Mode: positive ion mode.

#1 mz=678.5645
productMz:239.2367 int:13 annotation:C16H31O+
productMz:313.2738 int:61 annotation:C19H37O3+
productMz:331.2841 int:100 annotation:C19H39O4+
productMz:348.3106 int:47 annotation:C19H42NO4+
Best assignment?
Ion formula probably C41H76NO6+. RT = 2.8 min

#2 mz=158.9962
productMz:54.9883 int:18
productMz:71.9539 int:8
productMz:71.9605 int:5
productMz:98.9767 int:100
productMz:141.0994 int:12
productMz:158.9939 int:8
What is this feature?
Reads as inorganic or metal-containing ion. RT = 3.3 min

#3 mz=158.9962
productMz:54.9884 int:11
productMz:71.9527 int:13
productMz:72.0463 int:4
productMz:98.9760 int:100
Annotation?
Reads as inorganic or metal-containing ion. RT = 4.5 min

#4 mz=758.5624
productMz:124.9982 int:1
productMz:184.0731 int:19 annotation:C5H15NO4P+
productMz:281.0570 int:1 annotation:C13H14O5P+
productMz:339.2949 int:1
productMz:415.0352 int:1
productMz:503.1031 int:3
productMz:573.4868 int:21 annotation:C37H65O4+
productMz:617.4417 int:2
productMz:617.5065 int:3 annotation:C39H70O3P+
productMz:617.5372 int:2
productMz:698.5165 int:3 annotation:C39H73NO7P+ (C3H8O lost)
productMz:698.5490 int:4 annotation:C40H77NO6P+ (C2H4O2 lost)
productMz:699.4722 int:1
productMz:720.4816 int:1
productMz:741.5196 int:1
productMz:758.5651 int:100 annotation:precursor
What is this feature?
Ion formula probably C42H81NO8P+. Likely class: Glycerophospholipids. RT = 5.3 min

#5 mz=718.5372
productMz:121.1084 int:9
productMz:184.0708 int:37
productMz:185.0748 int:4
productMz:282.2788 int:100 annotation:C18H36NO+
productMz:339.2872 int:12 annotation:C21H39O3+
productMz:364.2547 int:8
productMz:377.2231 int:6 annotation:C22H34O3P+
productMz:573.4615 int:8 annotation:C33H66O5P+
productMz:574.5046 int:5
productMz:575.4864 int:15
productMz:575.5066 int:37 annotation:C37H67O4+
productMz:577.5133 int:34
productMz:603.5018 int:8 annotation:C38H67O5+
productMz:603.5208 int:21
productMz:700.5282 int:6 annotation:C39H75NO7P+ (H2O lost)
productMz:701.4922 int:11
Best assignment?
Ion formula probably C39H77NO8P+. RT = 5.4 min

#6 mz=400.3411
productMz:85.0310 int:4
productMz:183.0817 int:16
productMz:340.3575 int:100
productMz:365.3059 int:5 annotation:C23H41O3+ (H2O + NH3 lost)
productMz:383.2926 int:10
productMz:400.3414 int:49 annotation:precursor
Which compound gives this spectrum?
Ion formula probably C23H46NO4+. RT = 3.2 min

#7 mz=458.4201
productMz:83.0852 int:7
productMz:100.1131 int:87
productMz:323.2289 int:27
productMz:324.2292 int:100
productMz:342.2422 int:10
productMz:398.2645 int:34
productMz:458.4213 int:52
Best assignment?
By mass alone: 100.1131 C6H14N+, 83.0852 C6H11+. No confident formula. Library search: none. RT = 4.0 min

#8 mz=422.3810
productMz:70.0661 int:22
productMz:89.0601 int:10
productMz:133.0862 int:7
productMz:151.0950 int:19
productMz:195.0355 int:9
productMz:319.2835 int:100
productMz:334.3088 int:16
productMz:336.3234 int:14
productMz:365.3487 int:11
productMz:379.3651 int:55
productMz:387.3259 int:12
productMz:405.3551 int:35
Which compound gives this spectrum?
Losses from the precursor: NH3 to 405.3551. By mass alone: 89.0601 C4H9O2+, 70.0661 C4H8N+. Often a marker: 70.0661 (proline immonium); isomers are possible. No confident formula. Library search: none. RT = 2.9 min

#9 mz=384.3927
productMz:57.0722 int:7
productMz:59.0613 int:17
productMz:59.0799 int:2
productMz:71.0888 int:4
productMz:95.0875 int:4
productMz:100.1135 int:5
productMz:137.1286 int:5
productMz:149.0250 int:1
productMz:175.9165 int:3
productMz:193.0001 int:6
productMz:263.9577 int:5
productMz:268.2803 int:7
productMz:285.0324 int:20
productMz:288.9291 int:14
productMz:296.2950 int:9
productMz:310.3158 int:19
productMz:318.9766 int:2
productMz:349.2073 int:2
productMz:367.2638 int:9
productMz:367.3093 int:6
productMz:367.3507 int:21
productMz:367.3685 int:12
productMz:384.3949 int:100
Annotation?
Losses from the precursor: NH3 to 367.3685. By mass alone: 59.0613 C2H7N2+. No confident formula. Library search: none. RT = 4.2 min

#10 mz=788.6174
productMz:184.0732 int:17 annotation:C5H15NO4P+
productMz:262.2525 int:2 annotation:C18H32N+
productMz:599.5010 int:45
productMz:603.5322 int:14 annotation:C39H71O4+
productMz:708.5764 int:13
productMz:770.6098 int:2 annotation:C44H85NO7P+ (H2O lost)
productMz:771.5106 int:5
productMz:788.6125 int:100 annotation:precursor
What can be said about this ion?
Ion formula probably C44H87NO8P+. A better scan would help confirm this. RT = 5.1 min

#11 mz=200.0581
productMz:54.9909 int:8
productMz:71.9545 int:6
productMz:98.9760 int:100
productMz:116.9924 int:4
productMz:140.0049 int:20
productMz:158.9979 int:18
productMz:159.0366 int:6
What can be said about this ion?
Likely calcium adduct ion: CaC7H14NO3+. RT = 3.2 min

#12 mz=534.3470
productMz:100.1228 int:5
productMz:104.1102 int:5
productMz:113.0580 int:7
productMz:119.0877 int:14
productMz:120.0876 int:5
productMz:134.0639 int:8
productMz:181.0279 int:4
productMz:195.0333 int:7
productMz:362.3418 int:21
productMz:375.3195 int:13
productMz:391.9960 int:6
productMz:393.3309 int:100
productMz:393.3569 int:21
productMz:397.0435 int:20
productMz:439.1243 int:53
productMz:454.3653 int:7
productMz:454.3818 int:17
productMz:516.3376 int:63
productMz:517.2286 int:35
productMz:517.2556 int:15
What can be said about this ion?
Losses from the precursor: H2O to 516.3376, HPO3 to 454.3818, C2H8NO4P to 393.3309. No confident formula. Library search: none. RT = 3.0 min

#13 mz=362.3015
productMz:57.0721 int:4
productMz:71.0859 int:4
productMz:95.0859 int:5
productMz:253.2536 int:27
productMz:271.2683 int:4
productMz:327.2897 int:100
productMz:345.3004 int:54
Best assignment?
Tentative formulas, best first: C18H40N3O4+, score 0.09. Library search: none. RT = 3.4 min

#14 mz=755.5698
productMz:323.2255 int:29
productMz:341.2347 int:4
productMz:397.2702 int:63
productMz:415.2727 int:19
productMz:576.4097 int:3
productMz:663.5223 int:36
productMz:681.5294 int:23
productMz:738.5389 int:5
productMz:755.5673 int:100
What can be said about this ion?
Tentative formulas, best first: C42H80N2O7P+, score 0.09. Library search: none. RT = 3.7 min

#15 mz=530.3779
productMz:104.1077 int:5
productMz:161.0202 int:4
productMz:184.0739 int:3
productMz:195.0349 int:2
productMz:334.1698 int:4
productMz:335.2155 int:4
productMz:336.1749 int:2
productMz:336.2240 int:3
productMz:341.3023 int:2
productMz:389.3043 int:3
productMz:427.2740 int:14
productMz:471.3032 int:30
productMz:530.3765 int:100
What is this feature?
Losses from the precursor: C3H9N to 471.3032. By mass alone: 104.1077 C5H14NO+. Often a marker: 104.1077 (choline); isomers are possible. No confident formula. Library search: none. RT = 2.6 min

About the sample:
Sample origin: Mus musculus
Strain: BL6 (C57BL/6J)
Genotype: wild type
Method: QTOF positive mode
Material: sciatic nerve
Time: 36 weeks of age
Treatment: high-fat diet (54% kcal lard)
Study: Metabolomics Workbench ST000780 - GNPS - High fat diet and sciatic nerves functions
